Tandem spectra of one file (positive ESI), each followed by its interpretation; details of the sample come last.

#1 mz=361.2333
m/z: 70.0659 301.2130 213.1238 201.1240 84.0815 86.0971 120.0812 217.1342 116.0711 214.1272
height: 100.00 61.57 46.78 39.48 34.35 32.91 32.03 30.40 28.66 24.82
ann: [C4H8N+] [C15H29N2O4+ loss of C2H4O2] [C10H17N2O3+ loss of C7H16O3] [C9H17N2O3+ loss of C8H16O3] [C5H10N+] [C5H12N+] [C8H10N+] - [C5H10NO2+] -
Result: Likely formula C17H32N2O6 ([M+H]+, ion C17H33N2O6+). A better scan would help confirm this. Confidence 0.71. RT 560 s.

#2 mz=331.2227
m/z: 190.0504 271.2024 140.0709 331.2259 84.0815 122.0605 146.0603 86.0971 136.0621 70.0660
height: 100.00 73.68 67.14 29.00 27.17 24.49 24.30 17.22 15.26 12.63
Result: Mass differences fit C2H4O2 to 271.2024. Low-mass fragments fit 86.0971 C5H12N+, 84.0815 C5H10N+, 70.0660 C4H8N+. Possible markers: 86.0971 (leucine or isoleucine immonium), 84.0815 (lysine or pipecolate immonium). Formula: undetermined. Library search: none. RT 561 s.

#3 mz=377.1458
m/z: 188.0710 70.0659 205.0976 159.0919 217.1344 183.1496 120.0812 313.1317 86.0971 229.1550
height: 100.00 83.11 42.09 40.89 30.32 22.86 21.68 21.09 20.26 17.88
ann: [C11H10NO2+ loss of C6H11N3O4] [C4H8N+] [C11H13N2O2+ loss of C6H8N2O4] [C10H11N2+] [C13H17N2O+ loss of C4H4N2O5] - [C8H10N+] [C16H17N4O3+ loss of CH2O2 + H2O] [C5H12N+] -
Result: Tentatively NC(CC(=O)O)C(=O)NCC(=O)NC(Cc1c[nH]c2ccccc12)C(=O)O or a related isomer (C17H20N4O6, [M+H]+). Confidence 0.51. RT 567 s.
Ranked candidates for C17H20N4O6 [M+H]+: NC(CC(=O)O)C(=O)NCC(=O)NC(Cc1c[nH]c2ccccc12)C(=O)O (0.38); NCC(=O)NC(CC(=O)O)C(=O)NC(Cc1c[nH]c2ccccc12)C(=O)O (0.11); other (0.51)

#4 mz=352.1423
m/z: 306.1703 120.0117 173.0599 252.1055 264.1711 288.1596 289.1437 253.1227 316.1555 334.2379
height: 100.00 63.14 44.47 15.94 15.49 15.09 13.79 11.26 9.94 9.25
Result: Ranked ion formulas (unconfirmed): C14H26NO7S+ (score 0.36, explains 64%). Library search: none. RT 576 s.

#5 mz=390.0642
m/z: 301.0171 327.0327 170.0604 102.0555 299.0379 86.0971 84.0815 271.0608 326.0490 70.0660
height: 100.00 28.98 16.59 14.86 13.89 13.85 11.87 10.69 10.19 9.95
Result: Mass differences fit CH2O2 + H2O to 326.0490. Ranked ion formulas (unconfirmed): C18H16NO7S+ (score 0.53, explains 89%). The first would be C18H15NO7S as [M+H]+. Assuming C18H16NO7S+: main product ions: 327.0327 C17H11O5S+, 326.0490 C17H12NO4S+, 301.0171 C15H9O5S+, 299.0379 C16H11O4S+, 271.0608 C15H11O5+, 170.0604 C11H8NO+, 102.0555 C4H8NO2+, 70.0660 C4H8N+. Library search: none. RT 577 s.

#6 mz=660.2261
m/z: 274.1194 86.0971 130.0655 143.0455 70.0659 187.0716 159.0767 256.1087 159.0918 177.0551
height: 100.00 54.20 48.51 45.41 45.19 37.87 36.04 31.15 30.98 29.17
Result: Low-mass fragments fit 159.0918 C10H11N2+, 159.0767 C6H11N2O3+, 143.0455 C5H7N2O3+, 130.0655 C9H8N+, 86.0971 C5H12N+, 70.0659 C4H8N+. Possible markers: 159.0918 (tryptophan immonium), 130.0655 (indole methylene), 86.0971 (leucine or isoleucine immonium). Formula: undetermined. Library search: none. RT 581 s.

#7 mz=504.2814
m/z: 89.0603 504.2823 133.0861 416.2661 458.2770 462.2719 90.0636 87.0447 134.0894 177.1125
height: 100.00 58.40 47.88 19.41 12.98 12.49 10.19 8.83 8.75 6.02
ann: - [C25H38N5O6+ precursor] - [C22H34N5O3+ loss of C3H4O3] [C24H36N5O4+ loss of CH2O2] [C23H36N5O5+ loss of C2H2O] - [C4H7O2+] - -
Result: Tentative composition C25H38N5O6+. This spectrum alone may not be enough to confirm it. Confidence 0.53. RT 590 s.
Ranked candidates for C25H37N5O6 [M+H]+: O=C(O)C1CCCN1C(=O)C1CCCN1C(=O)C1CCCN1C(=O)C1CCCN1C(=O)C1CCCN1 (0.34); other (0.66)

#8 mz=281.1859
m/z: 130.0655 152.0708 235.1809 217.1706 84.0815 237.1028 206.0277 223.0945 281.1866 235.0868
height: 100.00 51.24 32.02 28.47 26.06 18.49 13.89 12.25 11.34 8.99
ann: [C9H8N+ loss of C6H17NO3] [C8H10NO2+ loss of C7H15NO] [C14H23N2O+ loss of CH2O2] [C14H21N2+ loss of CH2O2 + H2O] [C5H10N+ loss of C10H15NO3] - - - [C15H25N2O3+ precursor] -
Result: Likely formula C15H24N2O3 ([M+H]+, ion C15H25N2O3+). Confidence 0.79. RT 600 s.

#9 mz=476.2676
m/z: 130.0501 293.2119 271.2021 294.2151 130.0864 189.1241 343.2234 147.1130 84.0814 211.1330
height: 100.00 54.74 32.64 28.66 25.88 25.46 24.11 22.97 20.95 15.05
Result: Low-mass fragments fit 147.1130 C6H15N2O2+, 130.0501 C5H8NO3+, 84.0814 C5H10N+. Possible markers: 84.0814 (lysine or pipecolate immonium). Formula: undetermined. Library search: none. RT 604 s.

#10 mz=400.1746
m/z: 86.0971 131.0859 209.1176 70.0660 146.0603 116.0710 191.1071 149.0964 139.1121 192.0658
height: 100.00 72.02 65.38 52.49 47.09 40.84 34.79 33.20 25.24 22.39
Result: Low-mass fragments fit 131.0859 C10H11+, 116.0710 C5H10NO2+, 86.0971 C5H12N+, 70.0660 C4H8N+. Possible markers: 86.0971 (leucine or isoleucine immonium), 70.0660 (proline immonium). Ranked ion formulas (unconfirmed): C22H26NO6+ (score 0.40, explains 96%). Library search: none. RT 608 s.

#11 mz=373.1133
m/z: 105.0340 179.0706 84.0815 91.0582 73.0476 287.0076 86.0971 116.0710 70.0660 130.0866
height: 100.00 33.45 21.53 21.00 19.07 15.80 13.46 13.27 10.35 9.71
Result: Low-mass fragments fit 116.0710 C5H10NO2+, 86.0971 C5H12N+, 84.0815 C5H10N+, 70.0660 C4H8N+. Possible markers: 84.0815 (lysine or pipecolate immonium). Formula: undetermined. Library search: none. RT 614 s.

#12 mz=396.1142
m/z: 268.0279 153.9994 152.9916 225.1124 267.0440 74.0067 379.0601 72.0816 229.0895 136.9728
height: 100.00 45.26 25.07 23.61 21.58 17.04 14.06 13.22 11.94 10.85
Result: Low-mass fragments fit 72.0816 C4H10N+. Formula: undetermined. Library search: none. RT 616 s.

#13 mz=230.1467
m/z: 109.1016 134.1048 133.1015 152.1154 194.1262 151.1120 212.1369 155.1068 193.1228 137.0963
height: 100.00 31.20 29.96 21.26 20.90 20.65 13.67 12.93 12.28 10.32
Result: Likely formula C12H20O4 ([M+H]+, ion C12H21O4+). The selected precursor is its M+1 isotope peak. Confidence 0.88. RT 618 s.

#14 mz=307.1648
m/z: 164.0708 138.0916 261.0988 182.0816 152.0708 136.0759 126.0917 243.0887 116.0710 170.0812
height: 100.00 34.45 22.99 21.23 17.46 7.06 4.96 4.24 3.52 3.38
ann: [C9H10NO2+ loss of C7H13NO2] [C8H12NO+ loss of C8H11NO3] - [C9H12NO3+ loss of C7H11NO] [C8H10NO2+ loss of C8H13NO2] [C8H10NO+ loss of C8H13NO3] [C7H12NO+ loss of C9H11NO3] - - -
Result: Tentative composition C16H23N2O4+. Confidence 0.72. RT 626 s.

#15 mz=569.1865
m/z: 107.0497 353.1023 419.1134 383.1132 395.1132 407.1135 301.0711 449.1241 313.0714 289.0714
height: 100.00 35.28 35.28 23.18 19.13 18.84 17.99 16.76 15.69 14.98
ann: [C7H7O+] - [C24H19O7+ loss of C2H14O7] - - [C23H19O7+ loss of C3H14O7] [C16H13O6+] [C25H21O8+ loss of CH12O6] [C17H13O6+] [C15H13O6+]
Result: Likely formula C26H32O14 ([M+H]+, ion C26H33O14+). Confidence 0.88. RT 627 s.

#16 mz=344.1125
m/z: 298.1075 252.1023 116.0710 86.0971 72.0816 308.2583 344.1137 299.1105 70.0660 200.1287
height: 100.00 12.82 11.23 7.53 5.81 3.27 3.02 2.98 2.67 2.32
ann: [C17H16NO4+ loss of CH2O2] [C16H14NO2+ loss of C2H4O4] [C5H10NO2+] - [C4H10N+] - [C18H18NO6+ precursor] - - -
Result: Tentative composition C18H18NO6+. Confidence 0.72. RT 629 s.

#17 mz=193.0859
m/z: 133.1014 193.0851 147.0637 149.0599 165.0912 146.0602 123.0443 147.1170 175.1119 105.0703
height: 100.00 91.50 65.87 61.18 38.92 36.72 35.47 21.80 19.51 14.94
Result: Mass differences fit CO to 165.0912. Low-mass fragments fit 133.1014 C10H13+, 105.0703 C8H9+. Formula: undetermined. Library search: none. RT 631 s.

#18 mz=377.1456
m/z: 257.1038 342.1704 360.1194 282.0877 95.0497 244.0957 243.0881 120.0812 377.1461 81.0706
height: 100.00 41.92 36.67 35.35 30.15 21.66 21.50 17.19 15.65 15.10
ann: - - [C17H18N3O6+ loss of NH3] [C15H12N3O3+ loss of C2H9NO3] [C6H7O+] - - [C8H10N+] [C17H21N4O6+ precursor] [C6H9+]
Result: Tentatively Riboflavin, Cc1cc2nc3c(=O)[nH]c(=O)nc-3n(CC(O)C(O)C(O)CO)c2cc1C or a related isomer (C17H20N4O6, [M+H]+). Confidence 0.69. RT 635 s.
Ranked candidates for C17H20N4O6 [M+H]+: Riboflavin, Cc1cc2nc3c(=O)[nH]c(=O)nc-3n(CC(O)C(O)C(O)CO)c2cc1C (0.12); other (0.88)

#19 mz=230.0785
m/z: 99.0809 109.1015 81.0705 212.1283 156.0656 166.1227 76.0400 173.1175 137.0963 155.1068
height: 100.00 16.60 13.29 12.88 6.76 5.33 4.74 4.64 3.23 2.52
ann: [C6H11O+ loss of C5H2NNaO2] [C8H13+ loss of C3NNaO3] [C6H9+ loss of C5H4NNaO3] - [C7H10NO3+ loss of C4H3Na] - [C2H6NO2+ loss of C9H7NaO] - - -
Result: Tentative composition C11H13NNaO3+. This ion alone may not settle the call. Confidence 0.58. RT 640 s.

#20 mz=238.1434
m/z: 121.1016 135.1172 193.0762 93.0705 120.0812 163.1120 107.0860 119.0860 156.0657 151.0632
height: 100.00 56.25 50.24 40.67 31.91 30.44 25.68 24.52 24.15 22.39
ann: [C9H13+ loss of C4H7NO3] [C10H15+ loss of C3H5NO3] - [C7H9+ loss of C6H11NO3] [C8H10N+ loss of C5H10O3] [C11H15O+ loss of C2H5NO2] [C8H11+ loss of C5H9NO3] [C9H11+ loss of C4H9NO3] [C7H10NO3+ loss of C6H10] [C8H9NO2+•]
Result: Tentative composition C13H20NO3+. Confidence 0.63. RT 651 s.

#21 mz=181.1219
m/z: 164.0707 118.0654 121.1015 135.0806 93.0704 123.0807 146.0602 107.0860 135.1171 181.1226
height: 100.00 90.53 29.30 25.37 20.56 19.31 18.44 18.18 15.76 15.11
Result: Ion formula C11H17O2+; adduct and structure open. RT 659 s.

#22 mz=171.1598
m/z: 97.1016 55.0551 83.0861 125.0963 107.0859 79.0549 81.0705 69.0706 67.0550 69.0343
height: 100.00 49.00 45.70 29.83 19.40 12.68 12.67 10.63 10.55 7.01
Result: Ranked ion formulas (unconfirmed): C8H19N4+ (score 0.46, explains 61%). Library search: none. RT 671 s.

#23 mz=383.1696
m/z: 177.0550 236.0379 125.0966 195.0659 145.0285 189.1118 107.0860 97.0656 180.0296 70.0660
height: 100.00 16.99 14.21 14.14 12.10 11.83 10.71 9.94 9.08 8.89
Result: Low-mass fragments fit 107.0860 C8H11+, 97.0656 C6H9O+, 70.0660 C4H8N+. Formula: undetermined. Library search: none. RT 671 s.

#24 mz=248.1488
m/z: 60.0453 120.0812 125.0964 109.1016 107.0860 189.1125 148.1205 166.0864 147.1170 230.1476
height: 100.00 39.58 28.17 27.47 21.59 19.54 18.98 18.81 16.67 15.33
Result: Low-mass fragments fit 147.1170 C11H15+, 120.0812 C8H10N+, 109.1016 C8H13+, 107.0860 C8H11+, 60.0453 C2H6NO+. Possible markers: 120.0812 (phenylalanine immonium). Ranked ion formulas (unconfirmed): C11H22NO5+ (score 0.49, explains 74%). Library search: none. RT 672 s.

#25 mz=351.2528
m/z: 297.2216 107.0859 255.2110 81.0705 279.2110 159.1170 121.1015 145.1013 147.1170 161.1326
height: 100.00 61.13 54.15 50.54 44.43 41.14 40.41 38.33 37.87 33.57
ann: [C21H29O+ loss of 3 H2O] [C8H11+] [C19H27+ loss of C2H8O4] [C6H9+] [C21H27+ loss of H8O4] [C12H15+ loss of C9H20O4] [C9H13+] [C11H13+] [C11H15+] [C12H17+ loss of C9H18O4]
Result: Likely formula C21H34O4 ([M+H]+, ion C21H35O4+). Confidence 0.85. RT 674 s.

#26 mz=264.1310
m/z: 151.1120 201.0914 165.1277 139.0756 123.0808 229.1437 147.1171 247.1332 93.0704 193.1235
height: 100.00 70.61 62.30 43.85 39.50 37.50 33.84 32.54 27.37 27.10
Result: Low-mass fragments fit 93.0704 C7H9+. Formula: undetermined. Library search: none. RT 691 s.

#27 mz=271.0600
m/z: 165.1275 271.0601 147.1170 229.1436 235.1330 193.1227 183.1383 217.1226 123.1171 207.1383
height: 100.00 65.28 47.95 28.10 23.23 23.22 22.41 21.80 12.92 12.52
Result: Formula: undetermined. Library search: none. RT 703 s.

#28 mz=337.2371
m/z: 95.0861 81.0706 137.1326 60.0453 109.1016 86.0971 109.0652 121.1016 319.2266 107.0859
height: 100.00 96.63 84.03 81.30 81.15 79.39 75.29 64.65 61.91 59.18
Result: Mass differences fit H2O to 319.2266. Low-mass fragments fit 137.1326 C10H17+, 121.1016 C9H13+, 109.1016 C8H13+, 107.0859 C8H11+, 95.0861 C7H11+, 86.0971 C5H12N+, 81.0706 C6H9+, 60.0453 C2H6NO+. Possible markers: 86.0971 (leucine or isoleucine immonium). Formula: undetermined. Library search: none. RT 715 s.

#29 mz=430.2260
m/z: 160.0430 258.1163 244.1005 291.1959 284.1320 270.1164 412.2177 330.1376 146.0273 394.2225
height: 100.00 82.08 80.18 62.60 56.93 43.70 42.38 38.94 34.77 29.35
ann: [C6H10NO2S+] [C12H20NO3S+ loss of C9H16O3] [C11H18NO3S+ loss of C10H18O3] [C18H27O3+ loss of C3H9NO3S] [C14H22NO3S+ loss of C7H14O3] [C13H20NO3S+ loss of C8H16O3] [C21H34NO5S+ loss of H2O] [C15H24NO5S+ loss of C6H12O] [C5H8NO2S+] [C21H32NO6+ loss of H4S]
Result: Likely formula C21H35NO6S ([M+H]+, ion C21H36NO6S+). Confidence 0.83. RT 718 s.

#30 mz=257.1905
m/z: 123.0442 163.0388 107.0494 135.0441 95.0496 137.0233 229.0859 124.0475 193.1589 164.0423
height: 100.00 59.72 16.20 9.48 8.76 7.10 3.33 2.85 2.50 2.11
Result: Tentative composition C18H25O+. May be an in-source fragment. Much of the strong signal is not assigned to this ion. RT 724 s.

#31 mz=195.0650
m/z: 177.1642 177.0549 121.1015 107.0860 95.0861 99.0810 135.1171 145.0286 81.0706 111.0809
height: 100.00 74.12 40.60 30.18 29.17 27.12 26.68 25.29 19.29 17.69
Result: Likely formula C10H10O4 ([M+H]+, ion C10H11O4+). RT 729 s.

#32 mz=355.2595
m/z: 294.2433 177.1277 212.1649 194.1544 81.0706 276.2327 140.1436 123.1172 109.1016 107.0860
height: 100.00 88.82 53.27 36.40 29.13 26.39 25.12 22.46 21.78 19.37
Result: Ranked ion formulas (unconfirmed): C19H35N2O4+ (score 0.70, explains 96%). The first would be C19H34N2O4 as [M+H]+. Assuming C19H35N2O4+: main product ions: 294.2433 C18H32NO2+, 276.2327 C18H30NO+, 212.1649 C12H22NO2+, 194.1544 C12H20NO+, 177.1277 C12H17O+, 140.1436 C9H18N+, 123.1172 C9H15+, 109.1016 C8H13+, 107.0860 C8H11+, 81.0706 C6H9+. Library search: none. RT 734 s.

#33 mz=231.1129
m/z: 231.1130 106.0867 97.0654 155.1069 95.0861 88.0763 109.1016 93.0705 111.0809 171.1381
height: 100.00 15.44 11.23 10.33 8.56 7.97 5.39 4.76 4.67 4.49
ann: [C13H15N2O2+ precursor] - [C6H9O+ loss of C7H6N2O] - [C7H11+ loss of C6H4N2O2] [C4H10NO+ loss of C9H5NO] - [C7H9+ loss of C6H6N2O2] [C7H11O+ loss of C6H4N2O] -
Result: Tentative composition C13H15N2O2+. Confidence 0.76. RT 736 s.

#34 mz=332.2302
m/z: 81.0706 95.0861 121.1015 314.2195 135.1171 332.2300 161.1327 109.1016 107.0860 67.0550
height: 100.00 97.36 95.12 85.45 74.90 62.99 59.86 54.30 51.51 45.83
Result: Tentative composition C21H31O3+. The selected precursor is its M+1 isotope peak. Confidence 0.83. RT 750 s.

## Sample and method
Sample origin: Mus musculus
Acquired on: Q-Exactive
Study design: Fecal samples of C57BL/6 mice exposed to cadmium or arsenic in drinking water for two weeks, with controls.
Medium: drinking water
Time: 2 weeks exposure
Strain: C57BL/6
Method: nanoLC Q-Exactive positive DDA
Material: feces
Study: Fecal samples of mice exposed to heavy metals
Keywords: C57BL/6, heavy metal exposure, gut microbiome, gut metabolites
